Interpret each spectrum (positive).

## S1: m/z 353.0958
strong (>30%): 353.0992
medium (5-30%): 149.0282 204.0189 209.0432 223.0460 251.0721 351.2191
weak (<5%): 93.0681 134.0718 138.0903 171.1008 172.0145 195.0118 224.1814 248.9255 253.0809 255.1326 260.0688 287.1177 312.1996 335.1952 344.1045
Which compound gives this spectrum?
No formula scored well. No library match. RT 4.7 min.

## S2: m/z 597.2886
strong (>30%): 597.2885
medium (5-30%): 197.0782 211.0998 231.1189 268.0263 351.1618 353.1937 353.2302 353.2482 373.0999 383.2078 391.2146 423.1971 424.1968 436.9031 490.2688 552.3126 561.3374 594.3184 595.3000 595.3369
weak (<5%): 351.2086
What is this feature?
Composition C28H46NaO12+; not identified further. This ion alone may not settle the call. RT 4.8 min.

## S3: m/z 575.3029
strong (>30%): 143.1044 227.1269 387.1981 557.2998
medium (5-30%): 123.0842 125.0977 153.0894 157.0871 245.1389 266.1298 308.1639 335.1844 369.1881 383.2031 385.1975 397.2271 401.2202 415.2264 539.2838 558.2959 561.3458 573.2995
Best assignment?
Ion formula probably C28H47O12+. This scan alone may not settle the call. RT 4.9 min.

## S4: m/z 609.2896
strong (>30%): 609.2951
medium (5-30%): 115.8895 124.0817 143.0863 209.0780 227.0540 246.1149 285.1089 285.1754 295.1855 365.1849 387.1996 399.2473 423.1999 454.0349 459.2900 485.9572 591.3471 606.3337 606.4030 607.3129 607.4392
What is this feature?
By mass alone: 143.0863 C11H11+. No formula scored well. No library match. RT 4.9 min.

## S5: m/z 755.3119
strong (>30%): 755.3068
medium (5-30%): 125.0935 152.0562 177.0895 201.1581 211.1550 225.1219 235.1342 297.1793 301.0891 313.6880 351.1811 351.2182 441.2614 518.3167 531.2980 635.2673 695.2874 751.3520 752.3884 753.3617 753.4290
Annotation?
Mass differences fit C2H4O2 to 695.2874. No formula scored well. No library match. RT 4.9 min.

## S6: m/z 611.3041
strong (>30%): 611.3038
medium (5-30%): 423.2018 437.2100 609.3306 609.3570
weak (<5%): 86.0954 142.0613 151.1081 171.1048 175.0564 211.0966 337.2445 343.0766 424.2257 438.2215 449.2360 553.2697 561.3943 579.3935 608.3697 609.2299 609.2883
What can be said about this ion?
By mass alone: 86.0954 C5H12N+. No formula scored well. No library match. RT 5.0 min.

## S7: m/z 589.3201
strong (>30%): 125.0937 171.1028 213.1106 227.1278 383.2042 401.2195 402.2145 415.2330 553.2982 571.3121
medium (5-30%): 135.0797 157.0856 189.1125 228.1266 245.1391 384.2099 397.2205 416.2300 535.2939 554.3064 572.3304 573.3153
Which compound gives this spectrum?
Composition C29H49O12+; not identified further. Likely class: Glycerolipids. Estimated probability 0.99. RT 5.0 min.
Peak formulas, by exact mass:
571.3121 C29H47O11+
554.3064 C29H46O10+•
553.2982 C29H45O10+
415.2330 C21H35O8+
397.2205 C21H33O7+
383.2042 C20H31O7+
245.1391 C12H21O5+
227.1278 C12H19O4+
213.1106 C11H17O4+
189.1125 C9H17O4+
157.0856 C8H13O3+
135.0797 C9H11O+

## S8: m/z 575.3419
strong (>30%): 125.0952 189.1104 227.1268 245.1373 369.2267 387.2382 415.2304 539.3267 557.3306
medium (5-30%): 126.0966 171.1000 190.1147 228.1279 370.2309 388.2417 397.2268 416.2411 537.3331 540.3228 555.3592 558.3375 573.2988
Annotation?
Ion formula probably C29H51O11+. RT 5.1 min.
Peak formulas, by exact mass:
558.3375 C29H50O10+•
557.3306 C29H49O10+
415.2304 C21H35O8+
387.2382 C20H35O7+
369.2267 C20H33O6+
245.1373 C12H21O5+
227.1268 C12H19O4+
125.0952 C8H13O+

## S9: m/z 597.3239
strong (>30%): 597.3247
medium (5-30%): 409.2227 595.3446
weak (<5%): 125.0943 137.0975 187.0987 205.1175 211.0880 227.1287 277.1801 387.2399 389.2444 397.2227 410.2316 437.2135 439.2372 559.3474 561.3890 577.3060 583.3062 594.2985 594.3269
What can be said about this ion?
Composition C29H50NaO11+; not identified further. This ion alone may not settle the call. RT 5.1 min.

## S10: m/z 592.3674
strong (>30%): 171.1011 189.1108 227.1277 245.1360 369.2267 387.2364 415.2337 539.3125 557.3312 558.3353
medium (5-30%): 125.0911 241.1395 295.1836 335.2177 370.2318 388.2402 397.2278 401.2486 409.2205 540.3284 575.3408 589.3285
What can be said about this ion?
Ion formula probably C29H54NO11+. RT 5.1 min.
Peak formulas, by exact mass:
575.3408 C29H51O11+
557.3312 C29H49O10+
540.3284 C29H48O9+•
415.2337 C21H35O8+
387.2364 C20H35O7+
369.2267 C20H33O6+
227.1277 C12H19O4+
189.1108 C9H17O4+
171.1011 C9H15O3+

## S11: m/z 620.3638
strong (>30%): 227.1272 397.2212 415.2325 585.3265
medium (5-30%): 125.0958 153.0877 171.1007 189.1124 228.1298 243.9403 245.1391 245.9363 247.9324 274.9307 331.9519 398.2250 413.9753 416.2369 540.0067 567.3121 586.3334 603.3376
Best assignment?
Ion formula probably C30H54NO12+. RT 5.2 min.
Peak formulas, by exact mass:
603.3376 C30H51O12+
586.3334 C30H50O11+•
585.3265 C30H49O11+
567.3121 C30H47O10+
415.2325 C21H35O8+
397.2212 C21H33O7+
245.1391 C12H21O5+
227.1272 C12H19O4+
189.1124 C9H17O4+
171.1007 C9H15O3+
125.0958 C8H13O+

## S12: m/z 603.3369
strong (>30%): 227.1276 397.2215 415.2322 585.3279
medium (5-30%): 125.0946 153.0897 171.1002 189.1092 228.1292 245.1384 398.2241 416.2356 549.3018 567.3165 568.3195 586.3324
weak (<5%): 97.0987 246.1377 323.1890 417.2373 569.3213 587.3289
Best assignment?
Ion formula probably C30H51O12+. RT 5.2 min.
Peak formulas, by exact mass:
585.3279 C30H49O11+
567.3165 C30H47O10+
549.3018 C30H45O9+
415.2322 C21H35O8+
397.2215 C21H33O7+
245.1384 C12H21O5+
227.1276 C12H19O4+
171.1002 C9H15O3+
153.0897 C9H13O2+

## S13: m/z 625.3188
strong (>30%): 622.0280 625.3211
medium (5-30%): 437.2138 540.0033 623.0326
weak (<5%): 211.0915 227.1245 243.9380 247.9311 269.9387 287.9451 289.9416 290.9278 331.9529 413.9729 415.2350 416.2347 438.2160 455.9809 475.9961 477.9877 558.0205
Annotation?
Ion formula probably C30H50NaO12+. This ion alone may not settle the call. Much of the strong signal is not assigned to this ion. RT 5.2 min.

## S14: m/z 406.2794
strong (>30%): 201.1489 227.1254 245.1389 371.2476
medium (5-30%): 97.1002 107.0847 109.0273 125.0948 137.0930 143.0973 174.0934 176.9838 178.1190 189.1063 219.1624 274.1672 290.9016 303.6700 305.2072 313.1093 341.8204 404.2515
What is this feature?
By mass alone: 107.0847 C8H11+, 97.1002 C7H13+. No formula scored well. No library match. RT 5.5 min.

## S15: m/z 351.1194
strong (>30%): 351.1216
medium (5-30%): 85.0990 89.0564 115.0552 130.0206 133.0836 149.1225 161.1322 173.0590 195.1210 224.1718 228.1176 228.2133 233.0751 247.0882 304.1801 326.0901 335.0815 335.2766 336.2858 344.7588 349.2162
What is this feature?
Composition C19H20NaO5+; not identified further. This ion alone may not settle the call. RT 5.7 min.

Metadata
Source: Homo sapiens
Mass spectrometer: maXis
Study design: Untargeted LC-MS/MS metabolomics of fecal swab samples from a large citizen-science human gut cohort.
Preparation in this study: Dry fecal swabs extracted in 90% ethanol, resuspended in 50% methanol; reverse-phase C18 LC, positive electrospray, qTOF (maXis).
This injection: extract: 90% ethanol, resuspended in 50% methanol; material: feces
Study: AmericanGut3K dataset
Keywords: Fecal
